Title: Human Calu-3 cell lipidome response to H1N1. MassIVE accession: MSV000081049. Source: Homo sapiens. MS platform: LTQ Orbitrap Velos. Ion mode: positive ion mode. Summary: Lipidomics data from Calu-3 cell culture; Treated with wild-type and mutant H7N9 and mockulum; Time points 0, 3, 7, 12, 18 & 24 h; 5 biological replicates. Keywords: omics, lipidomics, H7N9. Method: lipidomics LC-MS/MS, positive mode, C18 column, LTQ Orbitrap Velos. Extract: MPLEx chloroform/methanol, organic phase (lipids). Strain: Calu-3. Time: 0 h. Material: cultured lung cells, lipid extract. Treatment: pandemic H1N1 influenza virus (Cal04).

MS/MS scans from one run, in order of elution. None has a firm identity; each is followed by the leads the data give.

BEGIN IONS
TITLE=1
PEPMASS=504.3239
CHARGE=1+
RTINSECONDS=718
319.1085 7 C17H20O4P+ loss of C12H27N
375.1713 100 C21H28O4P+ loss of C8H19N
431.2341 74 C25H36O4P+ loss of C4H11N
487.2968 20 C29H44O4P+ loss of NH3
END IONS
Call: Best ion formula, uncertain: C29H47NO4P+. (p = 0.59).
Candidates for C29H43O4P [M+NH4]+, with the chance of each: CC(C)(C)c1cc2c(c(C(C)(C)C)c1)OP(=O)(O)Oc1c(cc(C(C)(C)C)cc1C(C)(C)C)C2 0.38; other 0.62

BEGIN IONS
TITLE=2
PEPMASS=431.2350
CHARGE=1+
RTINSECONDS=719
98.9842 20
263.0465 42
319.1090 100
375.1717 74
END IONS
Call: Losses from the precursor: C4H8 to 375.1717. Tentative formulas, best first: C25H36O4P+, score 0.47.

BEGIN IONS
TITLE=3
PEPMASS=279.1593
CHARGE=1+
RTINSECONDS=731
95.0856 13 C7H11+ loss of C9H12O4
109.1015 12 C8H13+ loss of C8H10O4
121.1012 5 C9H13+ loss of C7H10O4
123.1169 7 C9H15+ loss of C7H8O4
135.1170 3
137.1329 3
149.0232 100 C8H5O3+ loss of C8H18O
220.9162 3
238.9277 5
243.2089 4
261.2213 7
END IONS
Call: C16H23O4+; most likely C16H22O4 as [M+H]+. No structure assigned. (p = 0.94).
Candidates for C16H22O4 [M+H]+, with the chance of each: Dibutyl phthalate, CCCCOC(=O)c1ccccc1C(=O)OCCCC 0.30; Diisobutyl phthalate, CC(C)COC(=O)c1ccccc1C(=O)OCC(C)C 0.07; MEHP, CCCCC(CC)COC(=O)c1ccccc1C(=O)O 0.05; other 0.58

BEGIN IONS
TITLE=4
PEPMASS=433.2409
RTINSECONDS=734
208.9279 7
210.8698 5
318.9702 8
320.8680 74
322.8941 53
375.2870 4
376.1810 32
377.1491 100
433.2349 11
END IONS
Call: Best ion formula, uncertain: C28H34ClN2+. A better scan would help confirm this. Some main peaks are unassigned, so the spectrum may be mixed.

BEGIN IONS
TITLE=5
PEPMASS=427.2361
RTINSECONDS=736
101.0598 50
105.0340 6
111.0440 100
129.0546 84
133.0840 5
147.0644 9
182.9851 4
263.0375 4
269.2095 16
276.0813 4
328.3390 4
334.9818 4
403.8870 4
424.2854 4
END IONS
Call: Small ions: 129.0546 C6H9O3+, 111.0440 C6H7O2+, 101.0598 C5H9O2+.

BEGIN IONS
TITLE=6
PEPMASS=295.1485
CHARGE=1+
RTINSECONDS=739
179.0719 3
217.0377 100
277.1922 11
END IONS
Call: Best ion formula, uncertain: C23H19+. A better scan would help confirm this. Some main peaks are unassigned, so the spectrum may be mixed.

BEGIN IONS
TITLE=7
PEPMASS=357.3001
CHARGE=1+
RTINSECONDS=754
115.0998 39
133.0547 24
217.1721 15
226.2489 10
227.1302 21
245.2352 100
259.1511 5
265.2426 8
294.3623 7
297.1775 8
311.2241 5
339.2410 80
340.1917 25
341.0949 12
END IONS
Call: Best ion formula, uncertain: C21H41O4+. A better scan would help confirm this. Some main peaks are unassigned, so the spectrum may be mixed.

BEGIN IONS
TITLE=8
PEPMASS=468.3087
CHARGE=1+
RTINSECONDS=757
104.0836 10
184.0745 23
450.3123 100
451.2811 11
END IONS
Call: Ion formula C22H47NO7P+; adduct and structure open. A better scan would help confirm this. Some main peaks are unassigned, so the spectrum may be mixed.

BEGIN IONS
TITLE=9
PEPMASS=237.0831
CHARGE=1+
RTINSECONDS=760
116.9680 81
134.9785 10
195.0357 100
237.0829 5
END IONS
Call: Probably not a sample metabolite as such: calcium adduct ion, CaC8H21O3S+. (p = 0.93)

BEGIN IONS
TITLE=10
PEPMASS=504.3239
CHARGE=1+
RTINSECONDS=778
319.1083 8 C17H20O4P+ loss of C12H27N
375.1713 100 C21H28O4P+ loss of C8H19N
431.2332 69 C25H36O4P+ loss of C4H11N
448.1679 3
487.2952 15 C29H44O4P+ loss of NH3
END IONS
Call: Best ion formula, uncertain: C29H47NO4P+. (p = 0.59).
Candidates for C29H43O4P [M+NH4]+, with the chance of each: CC(C)(C)c1cc2c(c(C(C)(C)C)c1)OP(=O)(O)Oc1c(cc(C(C)(C)C)cc1C(C)(C)C)C2 0.38; other 0.62

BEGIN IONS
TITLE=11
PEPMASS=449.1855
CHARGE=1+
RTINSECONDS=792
97.0050 9 CH6O3P+
117.0100 100
147.0205 46 C5H8O3P+
149.0360 13 C5H10O3P+
165.0309 29 C5H10O4P+
179.0466 12 C6H12O4P+
197.0569 6
213.0072 18 C5H11O5P2+
215.0828 5 C10H16O3P+
243.0179 76 C6H13O6P2+
353.1876 7 C19H30O4P+ loss of CH5O3P
361.0961 14 C15H23O6P2+ loss of C5H12O
417.1586 15 C19H31O6P2+ loss of CH4O
449.1846 5 C20H35O7P2+ precursor
END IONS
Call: Best ion formula, uncertain: C20H35O7P2+. (p = 0.58)

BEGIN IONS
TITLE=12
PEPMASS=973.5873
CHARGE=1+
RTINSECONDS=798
319.0572 8
375.0993 44
431.2013 45 C31H27O2+
487.2779 100
487.9466 4
END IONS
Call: Best ion formula, uncertain: C58H87O8P2+. A better scan would help confirm this. (p = 0.82).
Candidates for C29H43O4P [2M+H]+, with the chance of each: CC(C)(C)c1cc2c(c(C(C)(C)C)c1)OP(=O)(O)Oc1c(cc(C(C)(C)C)cc1C(C)(C)C)C2 0.30; other 0.70

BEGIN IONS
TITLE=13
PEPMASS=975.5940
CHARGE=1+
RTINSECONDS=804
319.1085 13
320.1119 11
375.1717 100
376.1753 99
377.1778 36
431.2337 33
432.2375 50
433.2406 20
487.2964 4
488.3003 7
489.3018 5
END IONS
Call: Best ion formula, uncertain: C58H87O8P2+. The selected precursor is its M+2 isotope peak. (p = 0.78)

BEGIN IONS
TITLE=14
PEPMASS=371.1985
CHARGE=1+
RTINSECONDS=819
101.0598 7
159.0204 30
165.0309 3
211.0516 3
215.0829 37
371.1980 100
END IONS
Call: Reads as metal adduct ion. (p = 0.51)

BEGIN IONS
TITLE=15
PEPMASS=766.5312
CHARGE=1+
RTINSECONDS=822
121.0647 15 C8H9O+
131.0703 10 C6H11O3+
133.0859 100 C6H13O3+
147.0804 14 C10H11O+
149.0959 8 C10H13O+
165.0909 16 C10H13O2+
175.0963 5 C8H15O4+
177.1120 20 C8H17O4+
191.1063 6 C12H15O2+
209.1173 5 C12H17O3+
247.2055 56 C17H27O+
273.2208 8 C19H29O+
291.2316 74 C19H31O2+
668.4739 16 C37H66NO9+ loss of C2H10O4
END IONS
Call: [M+NH4]+ of C39H72O13; a weak lead is CCCCCCCCCc1ccc(OCCOCCOCCOCCOCCOCCOCCOCCOCCOCCOCCOCCO)cc1 or something close to it. Likely class: Phenol ethers. (p = 0.53).
Candidates for C39H72O13 [M+NH4]+, with the chance of each: CCCCCCCCCc1ccc(OCCOCCOCCOCCOCCOCCOCCOCCOCCOCCOCCOCCO)cc1 0.36; CCC(C)CCC(CC)c1ccc(OCCOCCOCCOCCOCCOCCOCCOCCOCCOCCOCCOCCO)cc1 0.04; CCCCCCC(C)(C)c1ccc(OCCOCCOCCOCCOCCOCCOCCOCCOCCOCCOCCOCCO)cc1 0.03; other 0.57
